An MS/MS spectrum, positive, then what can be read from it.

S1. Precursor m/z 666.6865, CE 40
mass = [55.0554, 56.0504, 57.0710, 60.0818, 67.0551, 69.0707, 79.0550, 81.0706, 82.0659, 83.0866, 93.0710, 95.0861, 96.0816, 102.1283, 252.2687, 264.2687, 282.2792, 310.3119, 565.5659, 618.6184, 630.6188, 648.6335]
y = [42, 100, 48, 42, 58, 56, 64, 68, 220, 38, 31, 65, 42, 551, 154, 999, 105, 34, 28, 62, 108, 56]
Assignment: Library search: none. Formula: undetermined. By mass alone: 102.1283 C6H16N+, 95.0861 C7H11+, 82.0659 C5H8N+, 81.0706 C6H9+, 79.0550 C6H7+, 69.0707 C5H9+, 67.0551 C5H7+. The spectrum may be mixed. tR 492 s.

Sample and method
Source: Homo sapiens; Rickettsia parkeri
Acquired on: Thermo Q Exactive HF hybrid Orbitrap
Sample metadata: material: A549 cells; treatment: Rickettsia parkeri infection; strain: A549; time: 4 days
Title: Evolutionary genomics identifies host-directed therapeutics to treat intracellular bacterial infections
